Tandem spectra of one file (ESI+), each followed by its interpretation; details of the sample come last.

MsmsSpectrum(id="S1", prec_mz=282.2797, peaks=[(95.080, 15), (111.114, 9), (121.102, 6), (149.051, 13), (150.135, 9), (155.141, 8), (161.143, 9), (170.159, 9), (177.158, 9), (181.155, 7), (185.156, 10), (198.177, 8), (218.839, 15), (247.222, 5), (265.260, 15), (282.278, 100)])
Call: Tentative composition C18H36NO+. A better scan would help confirm this. It comes off at 7.2 min.

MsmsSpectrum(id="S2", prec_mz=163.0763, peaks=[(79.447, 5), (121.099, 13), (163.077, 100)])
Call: Tentative composition C10H11O2+. A better scan would help confirm this. It comes off at 7.3 min.

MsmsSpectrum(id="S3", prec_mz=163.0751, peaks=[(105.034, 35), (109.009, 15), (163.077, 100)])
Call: The ion is C10H11O2+. A better scan would help confirm this. It comes off at 7.3 min.
Possible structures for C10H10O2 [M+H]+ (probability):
  0.14 Allyl benzoate, C=CCOC(=O)c1ccccc1
  0.11 Benzoylacetone, CC(=O)CC(=O)c1ccccc1
  0.09 1-hexa-1,3,5-triynoxybutan-2-ol, C#CC#CC#COCC(O)CC
  0.06 1-(7-methoxycyclohepta-1,3,4,6-tetraen-1-yl)ethanone, COC1=CC=C=CC=C1C(C)=O
  0.05 3-methyl-2,4-benzodioxepine, CC1OC=c2ccccc2=CO1
  0.55 none of these
Peak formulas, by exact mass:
  105.034 = C7H5O+ (loss of C3H6O)
  163.077 = C10H11O2+ precursor

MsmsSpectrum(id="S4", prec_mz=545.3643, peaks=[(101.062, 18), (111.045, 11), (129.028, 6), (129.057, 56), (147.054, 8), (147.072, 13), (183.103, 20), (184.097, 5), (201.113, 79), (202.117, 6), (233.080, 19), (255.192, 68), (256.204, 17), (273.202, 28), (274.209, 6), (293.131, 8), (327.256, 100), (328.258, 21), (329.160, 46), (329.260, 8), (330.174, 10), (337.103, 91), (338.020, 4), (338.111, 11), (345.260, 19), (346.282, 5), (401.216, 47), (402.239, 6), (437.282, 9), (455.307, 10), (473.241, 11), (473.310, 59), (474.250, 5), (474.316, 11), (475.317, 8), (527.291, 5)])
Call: Tentative composition C29H53O9+. Another ion of the same compound would help confirm this. It comes off at 6.9 min.
Peak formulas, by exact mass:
  101.062 = C5H9O2+
  111.045 = C6H7O2+
  183.103 = C10H15O3+
  201.113 = C10H17O4+
  233.080 = C13H13O4+
  327.256 = C19H35O4+
  329.160 = C16H25O7+
  401.216 = C20H33O8+
  473.310 = C25H45O8+ (loss of C4H8O)

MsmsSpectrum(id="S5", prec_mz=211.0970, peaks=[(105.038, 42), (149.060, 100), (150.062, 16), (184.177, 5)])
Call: Likely 2-(2-Hydroxyethoxy)ethyl benzoate, O=C(OCCOCCO)c1ccccc1 (C11H14O4, [M+H]+). A better scan would help confirm this. It comes off at 7.2 min.
Possible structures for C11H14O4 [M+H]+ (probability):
  0.76 2-(2-Hydroxyethoxy)ethyl benzoate, O=C(OCCOCCO)c1ccccc1
  0.24 none of these
Peak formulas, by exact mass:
  149.060 = C9H9O2+ (*CCOC(=O)c1ccccc1)

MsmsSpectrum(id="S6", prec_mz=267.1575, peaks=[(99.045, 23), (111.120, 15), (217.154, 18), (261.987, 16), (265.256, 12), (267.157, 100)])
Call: Tentative composition C15H23O4+. A better scan would help confirm this. It comes off at 7.1 min.

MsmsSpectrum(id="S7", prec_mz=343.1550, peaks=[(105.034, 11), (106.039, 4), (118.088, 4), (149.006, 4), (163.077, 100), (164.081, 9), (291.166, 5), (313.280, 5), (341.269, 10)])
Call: [M+H]+ of C20H22O5; best candidate, uncertain: Di(propylene glycol) dibenzoate, CC(COCC(C)OC(=O)c1ccccc1)OC(=O)c1ccccc1. A better scan would help confirm this. It comes off at 7.3 min.
Possible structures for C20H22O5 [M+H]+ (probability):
  0.59 Di(propylene glycol) dibenzoate, CC(COCC(C)OC(=O)c1ccccc1)OC(=O)c1ccccc1
  0.08 2-(2-benzoyloxypropoxy)propyl benzoate, CC(COC(=O)c1ccccc1)OCC(C)OC(=O)c1ccccc1
  0.06 3-(3-benzoyloxypropoxy)propyl benzoate, O=C(OCCCOCCCOC(=O)c1ccccc1)c1ccccc1
  0.27 none of these
Peak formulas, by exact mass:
  105.034 = C7H5O+
  163.077 = C10H11O2+

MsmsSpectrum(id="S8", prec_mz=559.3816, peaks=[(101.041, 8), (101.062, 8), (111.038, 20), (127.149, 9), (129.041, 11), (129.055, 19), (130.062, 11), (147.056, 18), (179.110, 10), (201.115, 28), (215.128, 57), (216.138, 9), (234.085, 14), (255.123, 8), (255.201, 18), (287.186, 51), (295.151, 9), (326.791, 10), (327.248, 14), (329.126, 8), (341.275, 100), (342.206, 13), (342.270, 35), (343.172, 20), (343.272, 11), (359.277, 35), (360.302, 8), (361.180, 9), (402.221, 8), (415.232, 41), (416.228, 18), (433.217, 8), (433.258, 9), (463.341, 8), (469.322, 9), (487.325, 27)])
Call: Tentative composition C30H55O9+. A better scan would help confirm this. It comes off at 7.1 min.

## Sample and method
Mass spectrometer: maXis
Run type: blank
Method: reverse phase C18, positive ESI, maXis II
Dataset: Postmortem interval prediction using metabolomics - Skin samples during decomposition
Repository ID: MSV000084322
